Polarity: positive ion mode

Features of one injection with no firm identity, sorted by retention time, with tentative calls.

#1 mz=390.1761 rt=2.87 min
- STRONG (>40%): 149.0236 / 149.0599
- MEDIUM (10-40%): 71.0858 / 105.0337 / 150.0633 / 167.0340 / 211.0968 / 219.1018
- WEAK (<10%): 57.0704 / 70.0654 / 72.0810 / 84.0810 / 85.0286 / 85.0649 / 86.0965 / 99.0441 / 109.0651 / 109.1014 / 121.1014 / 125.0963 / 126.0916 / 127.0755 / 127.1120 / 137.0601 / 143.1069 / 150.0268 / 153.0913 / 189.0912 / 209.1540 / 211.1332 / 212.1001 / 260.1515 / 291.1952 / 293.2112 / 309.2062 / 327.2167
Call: Low-mass fragments fit 71.0858 C5H11+, 57.0704 C4H9+.

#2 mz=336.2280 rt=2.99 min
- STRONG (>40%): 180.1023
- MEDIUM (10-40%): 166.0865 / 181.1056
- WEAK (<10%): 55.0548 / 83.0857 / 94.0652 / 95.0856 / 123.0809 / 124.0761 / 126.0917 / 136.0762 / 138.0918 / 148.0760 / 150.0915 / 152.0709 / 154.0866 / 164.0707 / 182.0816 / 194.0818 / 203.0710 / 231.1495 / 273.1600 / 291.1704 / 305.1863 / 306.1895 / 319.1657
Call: Tentative formulas, best first: C18H30N3O3+ (score 0.57, explains 87%). The first would be C18H29N3O3 as [M+H]+. Assuming C18H30N3O3+: main product ions: 305.1863 C17H25N2O3+, 182.0816 C9H12NO3+, 180.1023 C10H14NO2+, 166.0865 C9H12NO2+, 164.0707 C9H10NO2+, 148.0760 C9H10NO+, 126.0917 C7H12NO+.

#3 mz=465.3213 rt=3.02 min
- STRONG (>40%): 81.0701 [C6H9+] / 99.0805 [C6H11O+] / 107.0857 [C8H11+] / 125.0964 [C8H13O+] / 285.1851 / 303.1957 [C19H27O3+ loss of C8H18O3] / 465.3214 [C27H45O6+ (precursor)]
- MEDIUM (10-40%): 89.0598 / 93.0700 [C7H9+] / 95.0856 [C7H11+] / 109.1014 [C8H13+] / 121.0650 [C8H9O+] / 127.1121 [C8H15O+] / 133.1015 [C10H13+] / 143.1070 [C8H15O2+] / 145.1015 [C11H13+] / 147.1171 [C11H15+] / 173.0966 [C12H13O+] / 189.0915 [C12H13O2+] / 191.1071 [C12H15O2+] / 209.1176 [C12H17O3+] / 227.1432 [C16H19O+] / 229.1589 [C16H21O+] / 243.1745 [C17H23O+] / 267.1744 / 286.1885
- WEAK (<10%): 69.0338 [C4H5O+] / 69.0703 [C5H9+] / 79.0544 [C6H7+] / 87.0442 [C4H7O2+] / 105.0700 [C8H9+] / 131.0859 [C10H11+] / 133.0863 / 147.0808 [C10H11O+] / 161.0963 [C11H13O+] / 304.1987
Call: Tentatively Ecdysone, CC(C(O)CCC(C)(C)O)C1CCC2(O)C3=CC(=O)C4CC(O)C(O)CC4(C)C3CCC12C or a related isomer (C27H44O6, [M+H]+). Class: Steroids and steroid derivatives. (p = 0.58).
Candidates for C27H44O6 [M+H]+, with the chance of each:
  CC(C)(O)CCC(O)C(C)(O)C1CCC2C3=CC(=O)C4CC(O)C(O)CC4(C)C3CCC21C (0.14)
  Ecdysone, CC(C(O)CCC(C)(C)O)C1CCC2(O)C3=CC(=O)C4CC(O)C(O)CC4(C)C3CCC12C (0.05)
  2-Deoxy-20-hydroxyecdysone, CC(C)(O)CCC(O)C(C)(O)C1CCC2(O)C3=CC(=O)C4CC(O)CCC4(C)C3CCC12C (0.03)
  not listed (0.78)

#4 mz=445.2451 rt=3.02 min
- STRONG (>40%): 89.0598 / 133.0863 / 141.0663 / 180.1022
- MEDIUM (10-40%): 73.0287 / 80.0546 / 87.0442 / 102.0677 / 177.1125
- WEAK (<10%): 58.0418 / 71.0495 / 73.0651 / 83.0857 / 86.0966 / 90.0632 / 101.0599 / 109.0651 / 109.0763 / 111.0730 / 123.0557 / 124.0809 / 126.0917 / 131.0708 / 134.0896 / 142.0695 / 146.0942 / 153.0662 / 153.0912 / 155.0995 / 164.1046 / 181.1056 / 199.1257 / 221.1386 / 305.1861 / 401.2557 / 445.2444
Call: Tentative formulas, best first: C23H33N4O5+ (score 0.37, explains 80%). Low-mass fragments fit 141.0663 C6H9N2O2+, 133.0863 C6H13O3+, 123.0557 C6H7N2O+, 109.0763 C6H9N2+, 101.0599 C5H9O2+, 89.0598 C4H9O2+, 87.0442 C4H7O2+, 73.0287 C3H5O2+.

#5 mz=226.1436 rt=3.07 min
- STRONG (>40%): 194.1181 [C11H16NO2+ loss of CH4O]
- MEDIUM (10-40%): 99.0441 [C5H7O2+ loss of C7H13NO] / 107.0856 [C8H11+ loss of C4H9NO3] / 109.1014 [C8H13+ loss of C4H7NO3] / 121.1014 [C9H13+ loss of C3H7NO3] / 123.0806 [C8H11O+ loss of C4H9NO2] / 124.1124 [C8H14N+ loss of C4H6O3] / 138.1281 [C9H16N+ loss of C3H4O3] / 149.0963 [C10H13O+ loss of C2H7NO2] / 152.1071 [C9H14NO+ loss of C3H6O2] / 166.1228 [C10H16NO+ loss of C2H4O2] / 185.0714 / 195.1215 / 207.1382
- WEAK (<10%): 55.0547 [C4H7+ loss of C8H13NO3] / 69.0702 [C5H9+ loss of C7H11NO3] / 71.0495 [C4H7O+ loss of C8H13NO2] / 81.0701 [C6H9+ loss of C6H11NO3] / 83.0493 [C5H7O+ loss of C7H13NO2] / 93.0700 [C7H9+ loss of C5H11NO3] / 95.0855 [C7H11+ loss of C5H9NO3] / 97.1012 [C7H13+ loss of C5H7NO3] / 98.0601 [C5H8NO+ loss of C7H12O2] / 109.0650 [C7H9O+ loss of C5H11NO2] / 119.0858 [C9H11+ loss of C3H9NO3] / 125.0964 [C8H13O+ loss of C4H7NO2] / 133.1015 [C10H13+ loss of C2H7NO3] / 135.0806 [C9H11O+ loss of C3H9NO2] / 137.0964 [C9H13O+ loss of C3H7NO2] / 151.1120 [C10H15O+ loss of C2H5NO2] / 163.1118 [C11H15O+ loss of CH5NO2] / 167.1068 [C10H15O2+ loss of C2H5NO] / 191.1434 / 209.1538 / 213.0661 / 226.1424 [C12H20NO3+ (precursor)]
Call: Best ion formula, uncertain: C12H20NO3+. (p = 0.83)

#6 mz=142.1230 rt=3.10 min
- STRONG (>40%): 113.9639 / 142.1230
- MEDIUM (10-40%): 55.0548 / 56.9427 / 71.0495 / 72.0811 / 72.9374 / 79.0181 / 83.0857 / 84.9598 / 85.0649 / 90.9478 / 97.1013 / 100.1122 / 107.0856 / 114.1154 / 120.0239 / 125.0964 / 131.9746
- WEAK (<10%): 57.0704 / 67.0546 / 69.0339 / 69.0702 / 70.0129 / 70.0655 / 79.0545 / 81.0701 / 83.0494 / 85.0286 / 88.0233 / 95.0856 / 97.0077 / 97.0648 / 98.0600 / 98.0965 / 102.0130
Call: Best ion formula, uncertain: C8H16NO+. This ion alone may not settle the call.

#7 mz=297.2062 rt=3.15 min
- STRONG (>40%): 71.0494 [C4H7O+] / 93.0700 [C7H9+] / 95.0856 [C7H11+] / 99.0441 [C5H7O2+ loss of C12H22O2] / 107.0857 [C8H11+ loss of C9H18O4] / 125.0600 [C7H9O2+ loss of C10H20O2] / 133.1015 [C10H13+ loss of C7H16O4] / 157.1012 [C12H13+ loss of C5H16O4] / 161.1326 [C12H17+ loss of C5H12O4] / 173.1329 / 175.1120 / 193.1228 [C12H17O2+ loss of C5H12O2] / 201.1281 [C14H17O+ loss of C3H12O3] / 243.1744 [C17H23O+ loss of 3 H2O] / 261.1850 [C17H25O2+ loss of 2 H2O]
- MEDIUM (10-40%): 81.0701 [C6H9+] / 99.0806 [C6H11O+ loss of C11H18O3] / 105.0699 [C8H9+ loss of C9H20O4] / 109.0649 [C7H9O+ loss of C10H20O3] / 109.1014 [C8H13+ loss of C9H16O4] / 111.0806 [C7H11O+ loss of C10H18O3] / 119.0858 [C9H11+ loss of C8H18O4] / 121.1015 [C9H13+ loss of C8H16O4] / 123.0808 [C8H11O+ loss of C9H18O3] / 125.0964 [C8H13O+ loss of C9H16O3] / 127.0756 [C7H11O2+ loss of C10H18O2] / 127.1120 [C8H15O+ loss of C9H14O3] / 131.0860 [C10H11+ loss of C7H18O4] / 135.0807 [C9H11O+ loss of C8H18O3] / 137.0963 [C9H13O+ loss of C8H16O3] / 147.1170 [C11H15+ loss of C6H14O4] / 153.0912 [C9H13O2+ loss of C8H16O2] / 159.1169 [C12H15+ loss of C5H14O4] / 163.1120 [C11H15O+ loss of C6H14O3] / 201.1644 [C15H21+ loss of C2H8O4] / 279.1951 [C17H27O3+ loss of H2O]
Call: C17H29O4+; most likely C17H28O4 as [M+H]+. No structure assigned. (p = 0.77).
Candidates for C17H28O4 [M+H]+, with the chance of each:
  Albocycline K3, CC1=CC=CC(C)(O)CCC(=O)OC(C)C(C)CCC1O (0.11)
  2,3-dihydrocineromycin B, CC1=CCCC(C)C(C)OC(=O)CCC(C)(O)C=CC1O (0.07)
  not listed (0.82)

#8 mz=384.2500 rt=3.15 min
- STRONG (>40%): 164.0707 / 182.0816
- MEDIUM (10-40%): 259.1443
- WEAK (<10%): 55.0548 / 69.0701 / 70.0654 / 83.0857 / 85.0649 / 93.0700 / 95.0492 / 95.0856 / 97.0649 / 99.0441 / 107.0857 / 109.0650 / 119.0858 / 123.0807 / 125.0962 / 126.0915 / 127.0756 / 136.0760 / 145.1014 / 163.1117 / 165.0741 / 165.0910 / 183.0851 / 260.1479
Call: Tentative formulas, best first: C19H34N3O5+ (score 0.58, explains 89%). The first would be C19H33N3O5 as [M+H]+. Assuming C19H34N3O5+: fragments: 182.0816 C9H12NO3+, 164.0707 C9H10NO2+, 126.0915 C7H12NO+.

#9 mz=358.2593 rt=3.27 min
- STRONG (>40%): 99.0441 [C5H7O2+] / 143.1182 / 189.1236
- MEDIUM (10-40%): 71.0494 [C4H7O+] / 74.0603 [C3H8NO+] / 81.0700 [C6H9+] / 86.0966 [C5H12N+] / 95.0492 [C6H7O+] / 95.0855 [C7H11+] / 97.0649 [C6H9O+] / 107.0857 [C8H11+] / 109.0649 [C7H9O+] / 109.1014 [C8H13+] / 111.0806 [C7H11O+] / 119.0859 [C9H11+] / 121.1015 [C9H13+] / 123.0807 [C8H11O+] / 125.0601 [C7H9O2+] / 125.0965 [C8H13O+] / 132.1024 [C6H14NO2+] / 137.0965 [C9H13O+] / 139.0757 [C8H11O2+] / 143.1070 [C8H15O2+] / 149.0963 [C10H13O+] / 153.0912 [C9H13O2+] / 157.0860 [C8H13O3+] / 165.0913 [C10H13O2+ loss of C9H23NO3] / 167.1431 [C11H19O+ loss of C8H17NO4] / 183.1020 [C10H15O3+ loss of C9H21NO2] / 213.1122 [C11H17O4+ loss of C8H19NO] / 277.1801 [C17H25O3+ loss of C2H11NO2] / 289.1798 / 295.1902 [C17H27O4+ loss of C2H9NO] / 305.1745 / 307.1910 / 325.2014
Call: Best ion formula, uncertain: C19H36NO5+. This scan alone may not settle the call. (p = 0.79)

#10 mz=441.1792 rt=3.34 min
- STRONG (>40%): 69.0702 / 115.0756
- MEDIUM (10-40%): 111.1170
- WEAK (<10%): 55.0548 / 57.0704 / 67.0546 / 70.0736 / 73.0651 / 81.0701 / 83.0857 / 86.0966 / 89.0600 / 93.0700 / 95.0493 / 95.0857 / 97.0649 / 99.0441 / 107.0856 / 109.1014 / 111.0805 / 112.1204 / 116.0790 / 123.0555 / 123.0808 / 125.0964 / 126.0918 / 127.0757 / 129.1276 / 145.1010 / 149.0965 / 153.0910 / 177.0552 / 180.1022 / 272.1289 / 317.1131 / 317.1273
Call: Tentative formulas, best first: C21H30ClN2O6+ (score 0.15, explains 89%). Low-mass fragments fit 115.0756 C6H11O2+, 111.1170 C8H15+, 97.0649 C6H9O+, 73.0651 C4H9O+, 69.0702 C5H9+, 55.0548 C4H7+.

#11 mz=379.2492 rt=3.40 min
- STRONG (>40%): 59.0496 [C3H7O+]
- MEDIUM (10-40%): 81.0700 [C6H9+] / 83.0493 [C5H7O+] / 93.0699 [C7H9+] / 95.0856 [C7H11+] / 107.0857 [C8H11+] / 109.0649 [C7H9O+] / 109.1014 [C8H13+] / 119.0858 [C9H11+] / 123.0807 [C8H11O+] / 125.0964 [C8H13O+] / 137.0601 [C8H9O2+] / 180.1022 / 289.1544
- WEAK (<10%): 55.0548 [C4H7+] / 60.0530 / 69.0338 [C4H5O+] / 71.0494 [C4H7O+] / 72.0811 / 91.0542 [C7H7+] / 95.0493 [C6H7O+] / 97.0649 [C6H9O+] / 99.0441 [C5H7O2+] / 101.0599 [C5H9O2+] / 105.0701 [C8H9+] / 111.0806 [C7H11O+] / 121.1014 [C9H13+] / 126.0915 / 127.1120 [C8H15O+] / 133.1015 [C10H13+] / 135.0809 [C9H11O+] / 148.0760 / 151.1119 [C10H15O+] / 155.1069 [C9H15O2+] / 175.1119 [C12H15O+] / 209.1176 [C12H17O3+ loss of C10H18O2]
Call: Best ion formula, uncertain: C22H35O5+. (p = 0.63)

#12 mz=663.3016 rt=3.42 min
- STRONG (>40%): 166.0865 [C9H12NO2+] / 325.1182 [C18H17N2O4+] / 337.1183 [C19H17N2O4+]
- MEDIUM (10-40%): 79.0545 [C6H7+] / 81.0337 [C5H5O+] / 83.0494 [C5H7O+] / 124.0759 [C7H10NO+] / 136.0761 [C8H10NO+] / 138.0918 [C8H12NO+] / 180.1022 [C10H14NO2+] / 204.0660 [C11H10NO3+] / 273.1235 [C15H17N2O3+] / 285.1237 [C16H17N2O3+] / 297.1235 [C17H17N2O3+] / 307.1655 [C16H23N2O4+] / 326.1224
- WEAK (<10%): 70.0654 [C4H8N+] / 71.0495 [C4H7O+] / 91.0544 [C7H7+] / 95.0492 [C6H7O+] / 123.0805 [C8H11O+] / 131.0856 [C10H11+] / 133.1016 [C10H13+] / 148.0760 [C9H10NO+] / 152.0708 [C8H10NO2+] / 167.0704 [C9H11O3+] / 190.0504 [C10H8NO3+] / 293.1273 / 299.1401 [C17H19N2O3+] / 327.1342 [C18H19N2O4+] / 339.1362 / 343.1307 [C18H19N2O5+] / 385.1389 [C20H21N2O6+] / 487.9943 / 490.1975 [C27H28N3O6+ loss of C8H15NO3] / 547.4582
Call: C35H43N4O9+; most likely C35H42N4O9 as [M+H]+. No structure assigned. (p = 0.71).
Candidates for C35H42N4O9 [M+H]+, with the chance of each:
  COC(=O)C1C(=O)c2c([nH]c(Cc3[nH]c(C=O)c(C)c3CCO)c2C)C1c1[nH]c(CC2NC(=O)C(CCO)=C2C)c(C)c1CCC(=O)O (in silico) (0.13)
  CC(=O)CCc1c(C2c3[nH]c(Cc4[nH]c(C=O)c(C)c4CCO)c(C)c3C(=O)C2C(=O)O)[nH]c(CC2NC(=O)C(C(O)CO)=C2C)c1C (0.03)
  not listed (0.84)

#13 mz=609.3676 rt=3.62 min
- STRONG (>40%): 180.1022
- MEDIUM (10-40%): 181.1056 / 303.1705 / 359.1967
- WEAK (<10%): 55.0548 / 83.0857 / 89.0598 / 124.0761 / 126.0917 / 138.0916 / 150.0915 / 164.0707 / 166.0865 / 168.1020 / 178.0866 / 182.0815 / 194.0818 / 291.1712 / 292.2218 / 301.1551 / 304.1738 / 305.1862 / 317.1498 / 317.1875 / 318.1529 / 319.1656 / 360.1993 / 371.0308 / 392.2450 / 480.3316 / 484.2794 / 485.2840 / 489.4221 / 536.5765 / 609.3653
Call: Low-mass fragments fit 126.0917 C7H12NO+, 124.0761 C7H10NO+, 55.0548 C4H7+.

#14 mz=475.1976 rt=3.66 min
- STRONG (>40%): 109.1014 [C8H13+] / 127.1121 [C8H15O+] / 249.1098 [C12H18NaO4+]
- MEDIUM (10-40%): 69.0702 [C5H9+] / 162.0914 / 167.1044 [C8H16NaO2+] / 202.9625 [C4H4NaO6S+] / 206.0817 / 220.9727 [C4H6NaO7S+] / 250.1134 / 329.0663 [C12H18NaO7S+ loss of C8H18O2] / 347.0772 [C12H20NaO8S+ loss of C8H16O]
- WEAK (<10%): 55.0547 [C4H7+] / 67.0546 / 70.0736 / 83.0858 [C6H11+] / 86.0966 / 93.0699 / 99.0441 / 107.0858 / 109.0650 / 110.1048 / 111.1170 [C8H15+] / 123.0806 / 125.0964 / 126.0916 / 127.0757 / 128.1153 / 168.1080 / 180.0482 / 180.1019 / 198.0587 / 251.1254 [C12H20NaO4+] / 285.1962 / 331.0828 [C12H20NaO7S+ loss of C8H16O2] / 345.2168
Call: Best ion formula, uncertain: C20H36NaO9S+. (p = 0.76)

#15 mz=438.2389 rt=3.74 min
- STRONG (>40%): 130.0655 [C9H8N+]
- MEDIUM (10-40%): 126.0916 [C7H12NO+] / 291.1704 [C16H23N2O3+ loss of C9H9NO]
- WEAK (<10%): 55.0547 / 69.0702 / 81.0702 / 83.0493 / 83.0856 [C6H11+] / 91.8874 / 95.0491 / 95.0855 / 99.0441 / 107.0856 / 109.0652 / 109.1012 / 125.0965 / 127.0951 / 131.0688 / 155.1068 / 166.0865 [C9H12NO2+] / 168.1021 / 180.1019 / 181.1059 / 184.0972 / 244.0168 / 292.1740 / 302.0218 / 309.1807 [C16H25N2O4+ loss of C9H7N] / 316.0010
Call: C25H32N3O4+; most likely C25H31N3O4 as [M+H]+. No structure assigned. (p = 0.74)

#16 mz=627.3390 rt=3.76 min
- STRONG (>40%): 166.0864 [C9H12NO2+] / 180.1020 [C10H14NO2+] / 184.0974 [C9H14NO3+] / 291.1703 [C16H23N2O3+] / 377.1708 [C19H25N2O6+]
- MEDIUM (10-40%): 83.0857 [C6H11+] / 126.0916 [C7H12NO+] / 150.0916 [C9H12NO+] / 168.1020 [C9H14NO2+] / 292.1176 [C15H18NO5+] / 292.1736 / 293.1862 [C16H25N2O3+] / 303.1710 [C17H23N2O3+] / 309.1811 [C16H25N2O4+] / 359.1602 [C19H23N2O5+] / 378.1742 / 466.2347 [C26H32N3O5+ loss of C7H15NO3] / 484.2441 [C26H34N3O6+ loss of C7H13NO2] / 502.2551 [C26H36N3O7+ loss of C7H11NO] / 503.2591
- WEAK (<10%): 55.0547 [C4H7+] / 89.0597 / 91.8874 / 91.8901 / 95.0493 [C6H7O+] / 124.0758 [C7H10NO+] / 138.0915 [C8H12NO+] / 148.0759 [C9H10NO+] / 162.1124 [C7H16NO3+] / 206.0819 [C11H12NO3+] / 275.1749 [C16H23N2O2+] / 287.1400 [C16H19N2O3+] / 325.1150 [C13H17N4O6+] / 335.1632 / 341.6747 / 346.7196
Call: C33H47N4O8+; most likely C33H46N4O8 as [M+H]+. No structure assigned. Class: Tetrapyrroles and derivatives. (p = 0.77)
